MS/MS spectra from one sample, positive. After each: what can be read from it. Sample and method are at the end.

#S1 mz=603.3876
mz 67.0546 abund 2.7 (C5H7+)
mz 71.0858 abund 2.1 (C5H11+)
mz 73.0286 abund 2.5 (C3H5O2+)
mz 81.0701 abund 3.9 (C6H9+)
mz 83.0855 abund 1.3 (C6H11+)
mz 87.0440 abund 3.3 (C4H7O2+)
mz 89.0598 abund 11.3
mz 93.0699 abund 2.4 (C7H9+)
mz 95.0858 abund 4.4 (C7H11+)
mz 109.1019 abund 1.8 (C8H13+)
mz 121.1012 abund 3.3 (C9H13+)
mz 133.0859 abund 4.6
mz 485.3046 abund 4.1
mz 603.3864 abund 100.0 (C33H56NaO8+ (precursor))
-> Ion formula probably C33H56NaO8+. Retention 494 s.

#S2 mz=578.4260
mz 57.0705 abund 5.5 (C4H9+)
mz 69.0703 abund 4.6 (C5H9+)
mz 73.0288 abund 7.5 (C3H5O2+)
mz 81.0702 abund 5.6 (C6H9+)
mz 83.0857 abund 4.5 (C6H11+)
mz 87.0442 abund 8.1 (C4H7O2+)
mz 89.0599 abund 27.4 (C4H9O2+)
mz 95.0857 abund 6.3 (C7H11+)
mz 102.0677 abund 5.3
mz 103.0391 abund 7.8 (C4H7O3+)
mz 133.0861 abund 12.4
mz 283.2632 abund 16.5 (C18H35O2+)
mz 309.2789 abund 100.0 (C20H37O2+)
mz 310.2822 abund 7.6
-> Ion formula probably C30H60NO9+. Retention 499 s.
Chance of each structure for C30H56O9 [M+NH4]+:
- CCCCCCCCC=CCCCCCCCC(=O)OCCOCCOCCOCCOCCOCC(=O)O (in silico) (0.12)
- not listed (0.88)

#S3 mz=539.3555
mz 57.0704 abund 2.3
mz 71.0859 abund 2.1
mz 81.0700 abund 2.3
mz 85.1013 abund 1.5
mz 89.0598 abund 9.1
mz 95.0856 abund 2.5
mz 109.1014 abund 1.5
mz 133.0861 abund 3.8
mz 231.0841 abund 3.6
mz 255.2324 abund 3.5
mz 275.1101 abund 9.1 (C10H20NaO7+)
mz 283.2632 abund 100.0 (C18H35O2+)
mz 284.2666 abund 29.9
mz 539.3563 abund 32.6 (C28H52NaO8+ (precursor))
-> C28H52NaO8+; most likely C28H52O8 as [M+Na]+. No structure assigned. Retention 500 s.
Chance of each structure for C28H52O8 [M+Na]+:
- CCCCCCCCC=CCCCCCCCC(=O)OCCOCCOCCOCCOCC(=O)O (in silico) (0.19)
- not listed (0.81)

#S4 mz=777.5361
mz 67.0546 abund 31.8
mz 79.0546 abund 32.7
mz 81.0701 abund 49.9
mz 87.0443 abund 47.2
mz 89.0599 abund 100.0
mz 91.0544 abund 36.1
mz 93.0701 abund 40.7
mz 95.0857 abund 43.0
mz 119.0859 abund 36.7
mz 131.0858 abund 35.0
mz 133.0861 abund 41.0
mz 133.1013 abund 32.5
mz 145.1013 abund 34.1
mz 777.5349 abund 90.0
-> Low-mass fragments fit 145.1013 C11H13+, 119.0859 C9H11+, 95.0857 C7H11+, 93.0701 C7H9+, 91.0544 C7H7+, 89.0599 C4H9O2+, 87.0443 C4H7O2+, 81.0701 C6H9+, 79.0546 C6H7+, 67.0546 C5H7+. Retention 501 s.

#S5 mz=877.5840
mz 67.0547 abund 35.5 (C5H7+)
mz 81.0703 abund 37.1 (C6H9+)
mz 87.0442 abund 35.0 (C4H7O2+)
mz 89.0598 abund 100.0 (C4H9O2+)
mz 91.0543 abund 31.7 (C7H7+)
mz 93.0701 abund 29.5 (C7H9+)
mz 95.0857 abund 28.1 (C7H11+)
mz 105.0700 abund 31.2 (C8H9+)
mz 119.0860 abund 23.0 (C9H11+)
mz 131.0858 abund 31.8
mz 133.0863 abund 29.5
mz 133.1015 abund 24.5
mz 145.1017 abund 27.4 (C11H13+)
mz 877.5850 abund 73.6 (C44H86NaO15+ (precursor))
-> Ion formula probably C44H86NaO15+. This ion alone may not settle the call. Retention 491 s.

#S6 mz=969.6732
mz 67.0546 abund 45.6 (C5H7+)
mz 79.0546 abund 37.6 (C6H7+)
mz 81.0700 abund 53.5 (C6H9+)
mz 87.0442 abund 53.4 (C4H7O2+)
mz 89.0598 abund 100.0 (C4H9O2+)
mz 91.0545 abund 68.1 (C7H7+)
mz 93.0700 abund 48.1 (C7H9+)
mz 95.0856 abund 59.3 (C7H11+)
mz 105.0702 abund 34.4 (C8H9+)
mz 119.0858 abund 38.5 (C9H11+)
mz 131.0857 abund 49.4
mz 133.0860 abund 34.2
mz 133.1015 abund 39.1
mz 227.2013 abund 33.9 (C14H27O2+)
-> C48H98NaO17+; most likely C48H98O17 as [M+Na]+. No structure assigned. This ion alone may not settle the call. Retention 501 s.

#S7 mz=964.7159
mz 57.0704 abund 17.3 (C4H9+)
mz 67.0546 abund 15.4 (C5H7+)
mz 71.0859 abund 20.4 (C5H11+)
mz 73.0288 abund 16.5 (C3H5O2+)
mz 73.0652 abund 11.7 (C4H9O+)
mz 81.0701 abund 13.0 (C6H9+)
mz 85.1013 abund 13.6 (C6H13+)
mz 87.0443 abund 28.7 (C4H7O2+)
mz 89.0599 abund 100.0 (C4H9O2+)
mz 93.0702 abund 14.8 (C7H9+)
mz 131.0858 abund 11.9
mz 133.0861 abund 46.5
mz 177.1124 abund 13.4
mz 283.2643 abund 13.5 (C18H35O2+)
-> C48H102NO17+; most likely C48H98O17 as [M+NH4]+. No structure assigned. This scan alone may not settle the call. Retention 502 s.
Chance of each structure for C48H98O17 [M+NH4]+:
- CCCCCCCCCCCCCCCCOCCOCCOCCOCCOCCOCCOCCOCCOCCOCCOCCOCCOCCOCCOCCOCCO (0.30)
- not listed (0.70)

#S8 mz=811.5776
mz 67.0547 abund 4.3 (C5H7+)
mz 69.0703 abund 6.6 (C5H9+)
mz 81.0701 abund 7.0 (C6H9+)
mz 83.0857 abund 5.2 (C6H11+)
mz 87.0442 abund 5.6 (C4H7O2+)
mz 89.0598 abund 34.1 (C4H9O2+)
mz 95.0856 abund 7.3 (C7H11+)
mz 97.1013 abund 3.5
mz 109.1012 abund 3.9
mz 121.1014 abund 4.3 (C9H13+)
mz 133.0861 abund 17.7
mz 177.1126 abund 3.5
mz 309.2787 abund 100.0 (C20H37O2+)
mz 310.2820 abund 10.2
-> Tentatively CCCCCCCCC=CCCCCCCCC(=O)OCCOCCOCCOCCOCCOCCOCCOCCOCCOCCOCCOCCO or a related isomer (C42H82O14, [M+H]+). Retention 494 s.
Chance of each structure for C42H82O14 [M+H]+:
- CCCCCCCCC=CCCCCCCCC(=O)OCCOCCOCCOCCOCCOCCOCCOCCOCCOCCOCCOCCO (0.62)
- CCCCCCCCC=CCCCCCCCC(=O)C(O)COCCOCCOCCOCCOCCOCCOCCOCCOCCOCCOCCO (0.04)
- not listed (0.34)

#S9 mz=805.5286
mz 67.0547 abund 20.3 (C5H7+)
mz 73.0288 abund 26.2 (C3H5O2+)
mz 81.0702 abund 31.4 (C6H9+)
mz 87.0441 abund 27.1 (C4H7O2+)
mz 89.0599 abund 55.9 (C4H9O2+)
mz 93.0697 abund 20.9 (C7H9+)
mz 95.0856 abund 33.0 (C7H11+)
mz 105.0701 abund 20.1 (C8H9+)
mz 119.0859 abund 21.6 (C9H11+)
mz 121.1016 abund 22.3 (C9H13+)
mz 131.0857 abund 23.6
mz 133.0859 abund 22.4
mz 145.1015 abund 26.9 (C11H13+)
mz 805.5283 abund 100.0 (C40H78NaO14+ (precursor))
-> Tentatively CCCCCCCCCCCC(=O)OCCOCCOCCOCCOCCOCCOCCOCCOCCOCCOCCOC(=O)CCCCC or a related isomer (C40H78O14, [M+Na]+). This ion alone may not settle the call. Retention 495 s.

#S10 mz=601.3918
mz 261.1313 abund 0.7 (C10H22NaO6+)
mz 275.1110 abund 1.5 (C10H20NaO7+)
mz 287.1455 abund 0.6
mz 305.1563 abund 2.9 (C12H26NaO7+)
mz 319.1364 abund 10.3 (C12H24NaO8+)
mz 320.1405 abund 0.6
mz 345.1523 abund 1.1 (C14H26NaO8+)
mz 363.1630 abund 16.8 (C14H28NaO9+)
mz 364.1669 abund 1.2
mz 543.3873 abund 9.7
mz 544.3912 abund 1.1
mz 601.3929 abund 100.0 (C30H58NaO10+ (precursor))
-> [M+Na]+ of C30H58O10; probably CCCCCCCCCCCCCCCC(=O)OCCOCCOCCOCCOCCOCCOCC(=O)O or a near isomer. Retention 490 s.
Chance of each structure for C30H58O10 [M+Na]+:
- CCCCCCCCCCCCCCCC(=O)OCCOCCOCCOCCOCCOCCOCC(=O)O (0.73)
- not listed (0.27)

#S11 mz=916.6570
mz 67.0546 abund 3.0
mz 69.0702 abund 5.3 (C5H9+)
mz 81.0701 abund 4.6 (C6H9+)
mz 83.0856 abund 3.2
mz 87.0441 abund 7.1 (C4H7O2+)
mz 89.0598 abund 37.7 (C4H9O2+)
mz 95.0856 abund 4.9 (C7H11+)
mz 97.1011 abund 3.1
mz 133.0860 abund 20.6
mz 143.1068 abund 11.5 (C8H15O2+)
mz 177.1120 abund 5.2
mz 227.2008 abund 10.5 (C14H27O2+)
mz 309.2784 abund 100.0 (C20H37O2+)
mz 310.2823 abund 7.6
-> [M+NH4]+ of C46H90O16; probably CCCCCCCCC=CCCCCCCCC(=O)OCCOCCOCCOCCOCCOCCOCCOCCOCCOCCOCCOCCOCCOCCO or a near isomer. Retention 489 s.
Chance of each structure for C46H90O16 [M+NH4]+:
- CCCCCCCCC=CCCCCCCCC(=O)OCCOCCOCCOCCOCCOCCOCCOCCOCCOCCOCCOCCOCCOCCO (0.72)
- not listed (0.28)

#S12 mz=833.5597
mz 67.0547 abund 3.5 (C5H7+)
mz 81.0703 abund 5.4 (C6H9+)
mz 87.0446 abund 3.1 (C4H7O2+)
mz 89.0603 abund 16.7 (C4H9O2+)
mz 95.0854 abund 4.4 (C7H11+)
mz 117.0703 abund 3.5 (C9H9+)
mz 131.0859 abund 3.2
mz 133.0865 abund 3.6
mz 133.1008 abund 4.2
mz 147.1174 abund 3.1 (C11H15+)
mz 310.2849 abund 3.7
mz 348.0891 abund 2.8
mz 551.3040 abund 4.4 (C24H48NaO12+)
mz 833.5612 abund 100.0 (C42H82NaO14+ (precursor))
-> Ion formula probably C42H82NaO14+. This ion alone may not settle the call. Retention 492 s.

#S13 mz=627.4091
mz 57.0704 abund 2.3
mz 59.0496 abund 2.6
mz 71.0859 abund 1.9
mz 73.0287 abund 1.7
mz 81.0700 abund 2.4
mz 87.0442 abund 2.1
mz 89.0599 abund 17.5 (C4H9O2+)
mz 95.0856 abund 2.7
mz 109.1015 abund 1.6
mz 133.0860 abund 8.7
mz 177.1121 abund 2.2
mz 283.2633 abund 100.0 (C18H35O2+)
mz 284.2666 abund 28.0
mz 627.4088 abund 13.6 (C32H60NaO10+ (precursor))
-> Ion formula probably C32H60NaO10+. Retention 499 s.
Chance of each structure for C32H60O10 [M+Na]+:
- Tween 80, CCCCCCCCC=CCCCCCCCC(=O)OCCOCC(OCCO)C1OCC(OCCO)C1OCCO (0.14)
- CCCCCCCCC=CCCCCCCCC(=O)OCCOCCOCCOCCOCCOCCOCC(=O)O (in silico) (0.03)
- not listed (0.83)

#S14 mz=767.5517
mz 55.0548 abund 2.1
mz 67.0547 abund 2.2
mz 69.0703 abund 4.5 (C5H9+)
mz 81.0701 abund 3.7
mz 83.0857 abund 4.1 (C6H11+)
mz 87.0442 abund 3.0
mz 89.0599 abund 27.4 (C4H9O2+)
mz 95.0856 abund 4.3 (C7H11+)
mz 97.1013 abund 2.7
mz 109.1014 abund 2.3
mz 133.0861 abund 13.5
mz 177.1125 abund 2.3
mz 309.2787 abund 100.0 (C20H37O2+)
mz 310.2822 abund 10.6
-> Ion formula probably C40H79O13+. Retention 494 s.
Chance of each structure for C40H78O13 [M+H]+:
- CCCCCCCCC=CCCCCCCCC(=O)OCCOCCOCCOCCOCCOCCOCCOCCOCCOCCOCCO (in silico) (0.14)
- not listed (0.86)

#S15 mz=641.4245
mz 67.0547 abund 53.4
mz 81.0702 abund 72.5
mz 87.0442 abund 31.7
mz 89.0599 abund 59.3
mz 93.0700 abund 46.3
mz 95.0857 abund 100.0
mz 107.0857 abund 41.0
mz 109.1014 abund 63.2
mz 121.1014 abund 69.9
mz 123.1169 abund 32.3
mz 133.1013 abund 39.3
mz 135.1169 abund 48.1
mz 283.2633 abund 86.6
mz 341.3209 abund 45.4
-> Ranked ion formulas (unconfirmed): C35H61O10+ (score 0.68, explains 100%). If right, neutral C35H60O10, [M+H]+. If C35H61O10+: fragment formulas: 341.3209 C25H41+, 283.2633 C18H35O2+, 135.1169 C10H15+, 123.1169 C9H15+, 121.1014 C9H13+, 109.1014 C8H13+, 107.0857 C8H11+, 95.0857 C7H11+, 93.0700 C7H9+, 87.0442 C4H7O2+, 81.0702 C6H9+, 67.0547 C5H7+. Retention 498 s.

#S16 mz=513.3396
mz 217.1055 abund 1.4
mz 231.0847 abund 3.2 (C8H16NaO6+)
mz 257.1000 abund 0.7
mz 275.1104 abund 34.5 (C10H20NaO7+)
mz 276.1134 abund 1.8
mz 455.3341 abund 4.4 (C24H48NaO6+ (loss of C2H2O2))
mz 456.3383 abund 0.6
mz 513.3405 abund 100.0 (C26H50NaO8+ (precursor))
-> [M+Na]+ of C26H50O8; probably CCCCCCCCCCCCCCCC(=O)OCCOCCOCCOCCOCC(=O)O or a near isomer. Class: Carboxylic acids and derivatives. Retention 492 s.
Chance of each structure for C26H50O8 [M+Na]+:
- CCCCCCCCCCCCCCCC(=O)OCCOCCOCCOCCOCC(=O)O (0.78)
- not listed (0.22)

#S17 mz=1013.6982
mz 67.0547 abund 69.4 (C5H7+)
mz 79.0545 abund 55.9 (C6H7+)
mz 81.0702 abund 89.9 (C6H9+)
mz 89.0599 abund 69.8 (C4H9O2+)
mz 91.0544 abund 79.9 (C7H7+)
mz 93.0701 abund 80.6 (C7H9+)
mz 95.0856 abund 100.0 (C7H11+)
mz 105.0699 abund 64.4 (C8H9+)
mz 107.0858 abund 62.8 (C8H11+)
mz 119.0855 abund 74.2 (C9H11+)
mz 121.1013 abund 69.1 (C9H13+)
mz 131.0856 abund 69.3
mz 133.1013 abund 65.3
mz 147.1170 abund 55.2 (C11H15+)
-> Ion formula probably C50H102NaO18+. This ion alone may not settle the call. Retention 500 s.

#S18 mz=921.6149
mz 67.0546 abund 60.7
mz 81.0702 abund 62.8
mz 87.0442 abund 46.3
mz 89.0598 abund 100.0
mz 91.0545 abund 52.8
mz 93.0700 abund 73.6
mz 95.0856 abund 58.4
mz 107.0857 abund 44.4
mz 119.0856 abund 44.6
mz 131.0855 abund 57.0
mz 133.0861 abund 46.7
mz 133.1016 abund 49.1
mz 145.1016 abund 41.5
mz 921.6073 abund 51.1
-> Low-mass fragments fit 145.1016 C11H13+, 119.0856 C9H11+, 107.0857 C8H11+, 95.0856 C7H11+, 93.0700 C7H9+, 91.0545 C7H7+, 89.0598 C4H9O2+, 87.0442 C4H7O2+, 81.0702 C6H9+, 67.0546 C5H7+. Retention 489 s.

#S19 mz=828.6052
mz 69.0703 abund 4.6 (C5H9+)
mz 81.0701 abund 4.9 (C6H9+)
mz 83.0857 abund 3.3
mz 87.0442 abund 4.6 (C4H7O2+)
mz 89.0599 abund 32.3 (C4H9O2+)
mz 95.0856 abund 4.8 (C7H11+)
mz 133.0861 abund 17.7
mz 143.1069 abund 38.7 (C8H15O2+)
mz 144.1103 abund 4.4
mz 177.1125 abund 4.3
mz 227.2009 abund 36.7 (C14H27O2+)
mz 228.2044 abund 7.4
mz 309.2788 abund 100.0 (C20H37O2+)
mz 310.2820 abund 10.7
-> Tentatively CCCCCCCCC=CCCCCCCCC(=O)OCCOCCOCCOCCOCCOCCOCCOCCOCCOCCOCCOCCO or a related isomer (C42H82O14, [M+NH4]+). This scan alone may not settle the call. Retention 493 s.
Chance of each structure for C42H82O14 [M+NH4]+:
- CCCCCCCCC=CCCCCCCCC(=O)OCCOCCOCCOCCOCCOCCOCCOCCOCCOCCOCCOCCO (0.58)
- not listed (0.42)

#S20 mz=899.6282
mz 67.0546 abund 7.3 (C5H7+)
mz 69.0702 abund 6.0 (C5H9+)
mz 81.0701 abund 10.6 (C6H9+)
mz 87.0442 abund 9.9 (C4H7O2+)
mz 89.0598 abund 44.0 (C4H9O2+)
mz 91.0542 abund 5.6 (C7H7+)
mz 93.0700 abund 8.7 (C7H9+)
mz 95.0856 abund 10.8 (C7H11+)
mz 109.1014 abund 5.7 (C8H13+)
mz 121.1012 abund 7.5 (C9H13+)
mz 133.0860 abund 24.4
mz 133.1010 abund 6.2
mz 309.2786 abund 100.0 (C20H37O2+)
mz 310.2819 abund 9.4
-> Ion formula probably C46H91O16+. This ion alone may not settle the call. Retention 490 s.

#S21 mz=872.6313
mz 69.0703 abund 4.9 (C5H9+)
mz 81.0701 abund 5.2 (C6H9+)
mz 83.0857 abund 4.1 (C6H11+)
mz 87.0442 abund 6.8 (C4H7O2+)
mz 89.0599 abund 38.8 (C4H9O2+)
mz 95.0856 abund 5.4 (C7H11+)
mz 133.0861 abund 20.8
mz 143.1069 abund 29.8 (C8H15O2+)
mz 144.1103 abund 3.4
mz 177.1125 abund 5.3
mz 227.2010 abund 25.6 (C14H27O2+)
mz 228.2043 abund 5.4
mz 309.2788 abund 100.0 (C20H37O2+)
mz 310.2821 abund 10.2
-> C44H90NO15+; most likely C44H86O15 as [M+NH4]+. No structure assigned. Retention 491 s.
Chance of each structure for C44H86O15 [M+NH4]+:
- CCCCCCCCC=CCCCCCCCC(=O)OCCOCCOCCOCCOCCOCCOCCOCCOCCOCCOCCOCCOCCO (in silico) (0.19)
- not listed (0.81)

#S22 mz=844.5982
mz 57.0704 abund 7.3 (C4H9+)
mz 71.0859 abund 5.8 (C5H11+)
mz 81.0702 abund 3.9
mz 87.0442 abund 3.6
mz 89.0598 abund 10.1 (C4H9O2+)
mz 95.0856 abund 3.7
mz 133.0861 abund 5.4
mz 143.1069 abund 52.9 (C8H15O2+)
mz 171.1382 abund 100.0 (C10H19O2+)
mz 172.1416 abund 3.7
mz 199.1695 abund 96.6 (C12H23O2+)
mz 200.1730 abund 5.4
mz 227.2010 abund 52.8 (C14H27O2+)
mz 283.2633 abund 3.5
-> Tentatively CCCCCCCCCC(=O)OCCOCCOCCOCCOCCOCCOCCOCCOCCOCCOCCOCCOC(=O)CCCCCCC or a related isomer (C42H82O15, [M+NH4]+). Retention 492 s.
Chance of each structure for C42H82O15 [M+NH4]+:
- CCCCCCCCCC(=O)OCCOCCOCCOCCOCCOCCOCCOCCOCCOCCOCCOCCOC(=O)CCCCCCC (0.31)
- CCCCCCCCCC(=O)OCCOCCOCCOCCOCCOCCOCCOCCOCCOCCOCCOCCOC(=O)C(CC)CCCC (0.15)
- CCCCCCCCCCCC(=O)OCCOCCOCCOCCOCCOCCOCCOCCOCCOCCOCCOCCOC(=O)CCCCC (0.06)
- not listed (0.48)

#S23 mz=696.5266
mz 67.0547 abund 1.6
mz 69.0703 abund 3.3
mz 81.0701 abund 2.7
mz 83.0857 abund 2.6
mz 89.0599 abund 20.3 (C4H9O2+)
mz 95.0856 abund 3.3
mz 97.1014 abund 1.9
mz 109.1014 abund 1.6
mz 133.0861 abund 11.1
mz 171.1382 abund 9.8 (C10H19O2+)
mz 177.1125 abund 2.4
mz 199.1695 abund 9.1 (C12H23O2+)
mz 309.2787 abund 100.0 (C20H37O2+)
mz 310.2822 abund 8.0
-> Tentatively CCCCCCCCC=CCCCCCCCC(=O)OCCOCCOCCOCCOCCOCCOCCOCCOCCO or a related isomer (C36H70O11, [M+NH4]+). Class: Fatty Acyls. Retention 498 s.
Chance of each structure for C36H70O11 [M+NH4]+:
- CCCCCCCCC=CCCCCCCCC(=O)OCCOCCOCCOCCOCCOCCOCCOCCOCCO (0.65)
- not listed (0.35)

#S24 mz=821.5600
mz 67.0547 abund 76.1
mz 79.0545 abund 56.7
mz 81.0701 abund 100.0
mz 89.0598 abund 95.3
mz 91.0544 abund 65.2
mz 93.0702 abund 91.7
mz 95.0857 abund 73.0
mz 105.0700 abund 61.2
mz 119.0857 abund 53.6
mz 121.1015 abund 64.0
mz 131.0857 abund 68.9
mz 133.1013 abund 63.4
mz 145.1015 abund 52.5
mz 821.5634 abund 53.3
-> Low-mass fragments fit 145.1015 C11H13+, 121.1015 C9H13+, 119.0857 C9H11+, 105.0700 C8H9+, 95.0857 C7H11+, 93.0702 C7H9+, 91.0544 C7H7+, 89.0598 C4H9O2+, 81.0701 C6H9+, 79.0545 C6H7+, 67.0547 C5H7+. Retention 499 s.

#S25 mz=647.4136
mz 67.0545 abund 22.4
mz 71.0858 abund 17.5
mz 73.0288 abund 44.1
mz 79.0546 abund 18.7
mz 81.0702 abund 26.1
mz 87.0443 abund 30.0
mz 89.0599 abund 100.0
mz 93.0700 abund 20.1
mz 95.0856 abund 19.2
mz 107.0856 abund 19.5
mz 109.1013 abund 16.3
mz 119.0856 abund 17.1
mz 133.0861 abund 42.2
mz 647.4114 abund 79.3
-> Ranked ion formulas (unconfirmed): C37H59O9+ (score 0.59, explains 100%). If C37H59O9+: assigned ions: 119.0856 C9H11+, 109.1013 C8H13+, 107.0856 C8H11+, 95.0856 C7H11+, 93.0700 C7H9+, 87.0443 C4H7O2+, 81.0702 C6H9+, 79.0546 C6H7+, 73.0288 C3H5O2+, 71.0858 C5H11+, 67.0545 C5H7+. Retention 494 s.

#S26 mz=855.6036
mz 55.0548 abund 2.7
mz 67.0546 abund 2.7
mz 69.0702 abund 5.4 (C5H9+)
mz 81.0701 abund 4.5 (C6H9+)
mz 83.0857 abund 4.6 (C6H11+)
mz 87.0442 abund 5.1 (C4H7O2+)
mz 89.0598 abund 33.5 (C4H9O2+)
mz 95.0856 abund 4.6 (C7H11+)
mz 97.1013 abund 3.2
mz 109.1013 abund 2.6
mz 133.0860 abund 16.5
mz 177.1125 abund 2.7
mz 309.2786 abund 100.0 (C20H37O2+)
mz 310.2819 abund 9.9
-> Ion formula probably C44H87O15+. Retention 490 s.
Chance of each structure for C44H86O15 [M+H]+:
- CCCCCCCCC=CCCCCCCCC(=O)OCCOCCOCCOCCOCCOCCOCCOCCOCCOCCOCCOCCOCCO (in silico) (0.19)
- not listed (0.81)

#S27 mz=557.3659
mz 67.0546 abund 1.2 (C5H7+)
mz 81.0699 abund 2.0 (C6H9+)
mz 89.0599 abund 2.9 (C4H9O2+)
mz 93.0702 abund 0.8 (C7H9+)
mz 95.0856 abund 1.9 (C7H11+)
mz 109.1012 abund 0.8 (C8H13+)
mz 121.1010 abund 1.0 (C9H13+)
mz 133.0862 abund 1.1
mz 261.1317 abund 1.8 (C10H22NaO6+)
mz 275.1107 abund 7.0 (C10H20NaO7+)
mz 319.1367 abund 18.4 (C12H24NaO8+)
mz 499.3610 abund 3.5
mz 513.3416 abund 1.2
mz 557.3668 abund 100.0 (C28H54NaO9+ (precursor))
-> [M+Na]+ of C28H54O9; probably CCCCCCCCCCCCCCCC(=O)OCCOCCOCCOCCOCCOCC(=O)O or a near isomer. Class: Carboxylic acids and derivatives. Retention 493 s.
Chance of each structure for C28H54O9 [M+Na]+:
- CCCCCCCCCCCCCCCC(=O)OCCOCCOCCOCCOCCOCC(=O)O (0.70)
- not listed (0.30)

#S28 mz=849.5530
mz 67.0546 abund 37.5 (C5H7+)
mz 79.0545 abund 29.7 (C6H7+)
mz 81.0701 abund 47.8 (C6H9+)
mz 89.0598 abund 62.3 (C4H9O2+)
mz 91.0541 abund 27.7 (C7H7+)
mz 93.0700 abund 38.8 (C7H9+)
mz 95.0858 abund 39.9 (C7H11+)
mz 117.0703 abund 28.2 (C9H9+)
mz 119.0861 abund 34.2 (C9H11+)
mz 121.1016 abund 34.3 (C9H13+)
mz 131.0858 abund 39.5
mz 133.1017 abund 32.3
mz 145.1014 abund 33.2 (C11H13+)
mz 849.5565 abund 100.0 (C42H82NaO15+ (precursor))
-> Tentatively CCCCCCCCCC(=O)OCCOCCOCCOCCOCCOCCOCCOCCOCCOCCOCCOCCOC(=O)CCCCCCC or a related isomer (C42H82O15, [M+Na]+). This ion alone may not settle the call. Retention 491 s.

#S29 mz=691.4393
mz 67.0546 abund 4.8 (C5H7+)
mz 79.0545 abund 3.2 (C6H7+)
mz 81.0701 abund 4.5 (C6H9+)
mz 87.0443 abund 4.2 (C4H7O2+)
mz 89.0597 abund 8.4 (C4H9O2+)
mz 93.0700 abund 3.1 (C7H9+)
mz 95.0856 abund 6.3 (C7H11+)
mz 105.0699 abund 4.5 (C8H9+)
mz 109.1014 abund 3.2 (C8H13+)
mz 119.0855 abund 3.3 (C9H11+)
mz 131.0856 abund 3.6
mz 133.0860 abund 3.3
mz 485.3019 abund 5.0
mz 691.4402 abund 100.0 (C34H68KO11+ (precursor))
-> Tentatively CCCCCCCCCCCCCCCC(=O)OCCOCCOCCOCCOCCOCCOCCOCCOCCO or a related isomer (C34H68O11, [M+K]+). This ion alone may not settle the call. Retention 490 s.

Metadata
Instrument: Q Exactive
Study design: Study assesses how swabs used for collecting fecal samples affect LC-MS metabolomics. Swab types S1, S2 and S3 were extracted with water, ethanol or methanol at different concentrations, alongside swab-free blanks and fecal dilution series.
Method: C18 RP-UHPLC Q Exactive positive
Run type: blank
Title: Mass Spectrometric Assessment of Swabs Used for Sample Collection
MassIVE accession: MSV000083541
